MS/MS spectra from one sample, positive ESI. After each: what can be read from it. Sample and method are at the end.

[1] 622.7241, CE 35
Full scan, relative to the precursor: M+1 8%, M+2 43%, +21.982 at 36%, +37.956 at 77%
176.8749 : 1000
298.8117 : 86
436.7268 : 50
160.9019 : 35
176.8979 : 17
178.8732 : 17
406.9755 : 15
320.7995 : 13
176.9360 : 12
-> Likely inorganic or metal-containing ion. Eluted at 18.9 min.

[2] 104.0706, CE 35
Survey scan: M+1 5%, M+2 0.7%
104.0707 : 1000 precursor
86.0604 : 763 C4H8NO+
58.0660 : 315 C3H8N+
87.0446 : 207 C4H7O2+
57.0342 : 165 C3H5O+
62.9824 : 152
-> [M+H]+ of C4H9NO2; a weak lead is 3-aminoisobutanoic acid, CC(CN)C(=O)O or something close to it. Eluted at 18.4 min.
Structure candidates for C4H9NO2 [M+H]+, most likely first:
- 3-aminoisobutanoic acid, CC(CN)C(=O)O, p=28%
- other, p=72%

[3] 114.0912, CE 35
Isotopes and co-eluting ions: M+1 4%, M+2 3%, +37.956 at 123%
70.0656 : 1000 C4H8N+
88.0763 : 318 C4H10NO+
64.0136 : 163
59.9710 : 144
50.9871 : 133
52.0343 : 129
-> Likely formula C6H11NO ([M+H]+, ion C6H12NO+). Eluted at 18.5 min.
Structure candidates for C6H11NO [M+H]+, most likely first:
- 2,4,5-trimethyl-2,5-dihydro-1,3-oxazole, CC1=NC(C)OC1C, p=28%
- other, p=72%

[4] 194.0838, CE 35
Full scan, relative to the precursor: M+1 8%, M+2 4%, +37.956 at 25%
194.0840 : 1000 precursor
72.0812 : 445 C4H10N+
123.0109 : 261 C3H7O3S+
135.0437 : 130
147.0799 : 62
141.0211 : 45
87.0440 : 42 C4H7O2+
71.0734 : 30
148.1711 : 22
-> Ion formula probably C7H16NO3S+. Eluted at 19.1 min.

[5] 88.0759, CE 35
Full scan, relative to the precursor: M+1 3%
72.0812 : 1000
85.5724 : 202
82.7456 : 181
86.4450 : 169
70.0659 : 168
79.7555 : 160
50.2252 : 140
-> Likely formula C4H9NO ([M+H]+, ion C4H10NO+). Eluted at 19.3 min.

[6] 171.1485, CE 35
125.1072 : 1000 C7H13N2+
171.1486 : 759 precursor
89.0713 : 436 C3H9N2O+
72.0449 : 233 C3H6NO+
154.0857 : 91
130.9575 : 85
83.0859 : 73 C6H11+
126.0910 : 62 C7H12NO+
114.0913 : 54 C6H12NO+
142.0861 : 36
131.8609 : 27
134.9424 : 26
108.0811 : 26
117.0695 : 24
-> Likely formula C9H18N2O ([M+H]+, ion C9H19N2O+). The spectrum may be mixed. Eluted at 18.4 min.

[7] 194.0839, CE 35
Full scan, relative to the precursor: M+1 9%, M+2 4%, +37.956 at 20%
194.0843 : 1000 precursor
72.0813 : 543 C4H10N+
123.0110 : 302 C3H7O3S+
135.0438 : 98
147.0802 : 68
141.0212 : 64
71.0735 : 61
87.0445 : 41 C4H7O2+
86.9264 : 24
92.0299 : 23
59.0497 : 22 C3H7O+
-> Ion formula probably C7H16NO3S+. Eluted at 18.7 min.

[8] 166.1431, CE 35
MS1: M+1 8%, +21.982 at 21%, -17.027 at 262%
73.0652 : 1000 C4H9O+
143.0302 : 303
118.0352 : 233
100.0241 : 188
118.0862 : 116
120.0804 : 114
54.9093 : 93
-> Likely formula C7H16O3 ([M+NH4]+, ion C7H20NO3+). Likely class: Organooxygen compounds. Eluted at 19.0 min.
Structure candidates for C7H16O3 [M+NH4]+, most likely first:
- 1-(1-methoxypropan-2-yloxy)propan-2-ol, COCC(C)OCC(C)O, p=20%
- other, p=80%

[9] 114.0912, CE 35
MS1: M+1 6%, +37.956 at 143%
70.0655 : 1000 C4H8N+
88.0762 : 621 C4H10NO+
91.2879 : 415
91.2833 : 218
86.6642 : 204
93.8436 : 184
62.6334 : 172
52.4054 : 146
-> Likely formula C6H11NO ([M+H]+, ion C6H12NO+). Eluted at 19.0 min.
Structure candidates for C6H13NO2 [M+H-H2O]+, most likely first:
- 4-(2-Hydroxyethyl)morpholine, OCCN1CCOCC1, p=16%
- other, p=84%

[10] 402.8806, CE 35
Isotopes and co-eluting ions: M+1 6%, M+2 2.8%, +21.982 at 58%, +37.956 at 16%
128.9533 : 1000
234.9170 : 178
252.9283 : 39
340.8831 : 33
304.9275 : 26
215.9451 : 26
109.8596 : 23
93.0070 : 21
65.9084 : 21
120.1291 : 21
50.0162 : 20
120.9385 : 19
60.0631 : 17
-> Likely inorganic or metal-containing ion. Eluted at 18.5 min.

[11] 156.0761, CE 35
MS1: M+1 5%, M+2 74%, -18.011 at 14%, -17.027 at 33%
110.0711 : 1000 C5H8N3+
156.0780 : 310 precursor
106.0750 : 140
100.8698 : 118
-> Likely formula C6H9N3O2 ([M+H]+, ion C6H10N3O2+). Eluted at 19.3 min.
Structure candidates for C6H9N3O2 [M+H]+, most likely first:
- histidine, NC(Cc1c[nH]cn1)C(=O)O, p=12%
- Cc1ncc(N)n1CC(=O)O (in silico), p=6%
- 3-(1-Pyrazolyl)-alanine, NC(Cn1cccn1)C(=O)O, p=5%
- other, p=77%

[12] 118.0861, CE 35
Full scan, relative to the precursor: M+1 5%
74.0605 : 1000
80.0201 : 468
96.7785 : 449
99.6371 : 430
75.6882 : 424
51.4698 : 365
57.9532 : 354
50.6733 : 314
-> Composition C5H12NO2+; not identified further. Much of the strong signal is not assigned to this ion. Eluted at 19.3 min.

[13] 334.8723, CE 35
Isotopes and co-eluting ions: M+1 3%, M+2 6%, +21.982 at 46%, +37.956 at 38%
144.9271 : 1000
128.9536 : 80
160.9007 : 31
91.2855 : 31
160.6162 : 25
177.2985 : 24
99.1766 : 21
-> Likely inorganic or metal-containing ion. Eluted at 18.6 min.

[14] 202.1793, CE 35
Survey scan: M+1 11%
202.1798 : 1000 precursor
102.0915 : 331 C5H12NO+
62.0605 : 74 C2H8NO+
85.0652 : 32 C5H9O+
77.8942 : 25
65.0655 : 24
71.0517 : 23
-> Likely 4-Hydroxy-1-(2-hydroxyethyl)-2,2,6,6-tetramethylpiperidine, CC1(C)CC(O)CC(C)(C)N1CCO (C11H23NO2, [M+H]+). Likely class: Piperidines. Eluted at 18.6 min.
Structure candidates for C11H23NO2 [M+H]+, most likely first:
- 4-Hydroxy-1-(2-hydroxyethyl)-2,2,6,6-tetramethylpiperidine, CC1(C)CC(O)CC(C)(C)N1CCO, p=77%
- 1-(2-hydroxyethyl)-2,2,5,6-tetramethylpiperidin-4-ol, CC1C(O)CC(C)(C)N(CCO)C1C, p=4%
- 1-(2-hydroxyethyl)-2,2,5,5-tetramethylpiperidin-4-ol, CC1(C)CN(CCO)C(C)(C)CC1O, p=4%
- other, p=15%

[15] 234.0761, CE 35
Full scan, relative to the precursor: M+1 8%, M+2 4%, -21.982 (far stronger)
144.9926 : 1000 C3H6NaO3S+
234.0751 : 339 precursor
112.0733 : 185 C4H11NNaO+
173.0806 : 113
217.1071 : 96
155.0705 : 53
163.0028 : 33
111.0444 : 33
-> [M+Na]+ of C7H17NO4S; best candidate, uncertain: C[N+](C)(CCO)CCCS(=O)(=O)[O-]. Likely class: Organic sulfonic acids and derivatives. Eluted at 18.6 min.
Structure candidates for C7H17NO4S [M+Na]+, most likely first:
- C[N+](C)(CCO)CCCS(=O)(=O)[O-], p=59%
- other, p=41%

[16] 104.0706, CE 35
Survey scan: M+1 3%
86.0603 : 1000 C4H8NO+
104.0708 : 779 precursor
58.0657 : 287 C3H8N+
87.0439 : 161 C4H7O2+
57.0341 : 130 C3H5O+
76.0172 : 130
93.0242 : 129
56.9687 : 110
-> [M+H]+ of C4H9NO2; best candidate, uncertain: 3-aminoisobutanoic acid, CC(CN)C(=O)O. Eluted at 18.8 min.
Structure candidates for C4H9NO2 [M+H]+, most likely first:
- 3-aminoisobutanoic acid, CC(CN)C(=O)O, p=61%
- other, p=39%

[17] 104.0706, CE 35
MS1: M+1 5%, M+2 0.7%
86.0604 : 1000 C4H8NO+
104.0708 : 774 precursor
58.0658 : 298 C3H8N+
87.0444 : 133 C4H7O2+
57.0343 : 131 C3H5O+
-> [M+H]+ of C4H9NO2; best candidate, uncertain: 3-aminoisobutanoic acid, CC(CN)C(=O)O. Eluted at 19.3 min.
Structure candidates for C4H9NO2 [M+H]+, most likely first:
- 3-aminoisobutanoic acid, CC(CN)C(=O)O, p=62%
- other, p=38%

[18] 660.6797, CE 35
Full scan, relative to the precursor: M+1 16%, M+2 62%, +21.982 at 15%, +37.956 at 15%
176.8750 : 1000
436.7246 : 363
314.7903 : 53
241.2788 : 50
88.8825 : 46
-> Likely inorganic or metal-containing ion. Eluted at 19.1 min.

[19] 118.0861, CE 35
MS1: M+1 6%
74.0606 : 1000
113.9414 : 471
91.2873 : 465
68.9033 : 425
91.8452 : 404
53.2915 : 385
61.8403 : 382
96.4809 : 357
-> Composition C5H12NO2+; not identified further. Much of the strong signal is not assigned to this ion. Eluted at 18.6 min.

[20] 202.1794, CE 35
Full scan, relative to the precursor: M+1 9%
202.1796 : 1000 precursor
102.0917 : 321 C5H12NO+
62.0607 : 75 C2H8NO+
164.3400 : 34
83.5819 : 27
55.7873 : 25
50.6334 : 24
73.1510 : 24
-> [M+H]+ of C11H23NO2; probably 4-Hydroxy-1-(2-hydroxyethyl)-2,2,6,6-tetramethylpiperidine, CC1(C)CC(O)CC(C)(C)N1CCO or a near isomer. Eluted at 19.3 min.
Structure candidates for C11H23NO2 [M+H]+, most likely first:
- 4-Hydroxy-1-(2-hydroxyethyl)-2,2,6,6-tetramethylpiperidine, CC1(C)CC(O)CC(C)(C)N1CCO, p=35%
- other, p=65%

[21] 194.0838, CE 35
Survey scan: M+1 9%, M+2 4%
194.0842 : 1000 precursor
72.0813 : 507 C4H10N+
123.0110 : 248 C3H7O3S+
135.0438 : 124
147.0804 : 73
71.0734 : 41
141.0210 : 36
87.0444 : 35 C4H7O2+
150.9726 : 24
97.9847 : 21
55.9933 : 18
-> Ion formula probably C7H16NO3S+. Eluted at 18.3 min.

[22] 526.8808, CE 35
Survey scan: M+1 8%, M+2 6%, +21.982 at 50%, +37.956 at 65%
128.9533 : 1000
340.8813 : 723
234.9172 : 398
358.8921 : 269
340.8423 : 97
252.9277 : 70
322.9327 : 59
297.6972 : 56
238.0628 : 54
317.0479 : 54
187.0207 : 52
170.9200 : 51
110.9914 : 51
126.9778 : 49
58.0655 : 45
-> Likely inorganic or metal-containing ion. Eluted at 18.5 min.

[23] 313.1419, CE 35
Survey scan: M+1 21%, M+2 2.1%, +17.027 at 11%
91.0545 : 1000 C7H7+
149.0231 : 466 C8H5O3+
144.9275 : 112
193.1333 : 58
275.0909 : 18
91.0299 : 17
99.9223 : 16
98.1191 : 15
-> [M+H]+ of C19H20O4; probably Benzyl butyl phthalate, CCCCOC(=O)c1ccccc1C(=O)OCc1ccccc1 or a near isomer. Likely class: Benzene and substituted derivatives. Eluted at 18.7 min.
Structure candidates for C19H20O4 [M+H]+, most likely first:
- Benzyl butyl phthalate, CCCCOC(=O)c1ccccc1C(=O)OCc1ccccc1, p=86%
- other, p=14%

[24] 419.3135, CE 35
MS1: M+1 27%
149.0230 : 1000 C8H5O3+
144.9274 : 625
71.0860 : 596 C5H11+
85.1017 : 365 C6H13+
57.0705 : 156 C4H9+
128.9535 : 144
250.8910 : 75
-> Likely formula C26H42O4 ([M+H]+, ion C26H43O4+). Likely class: Benzene and substituted derivatives. Eluted at 18.5 min.
Structure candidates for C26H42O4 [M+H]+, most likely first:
- Diisononyl phthalate, CC(C)CCCCCCOC(=O)c1ccccc1C(=O)OCCCCCCC(C)C, p=30%
- Bis(3,5,5-trimethylhexyl) phthalate, CC(CCOC(=O)c1ccccc1C(=O)OCCC(C)CC(C)(C)C)CC(C)(C)C, p=5%
- bis(2,4-dimethylheptyl) benzene-1,2-dicarboxylate, CCCC(C)CC(C)COC(=O)c1ccccc1C(=O)OCC(C)CC(C)CCC, p=3%
- other, p=62%

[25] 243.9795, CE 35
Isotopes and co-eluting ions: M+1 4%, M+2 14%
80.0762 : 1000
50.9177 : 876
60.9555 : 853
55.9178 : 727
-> Likely inorganic or metal-containing ion. Eluted at 19.2 min.

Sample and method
Sample origin: Mus musculus
Instrument: Thermo Q Exactive Orbitrap
Sample: time: embryonic day 15; treatment: 13C-glucose infusion of dam for 3 hours; health: diabetic pregnancy (hyperglycemic); genotype: Akita diabetic dam; material: fetal brain; chromatography: HILIC; SeQuant ZIC-HILIC (150 x 2.1mm,5um)
Project: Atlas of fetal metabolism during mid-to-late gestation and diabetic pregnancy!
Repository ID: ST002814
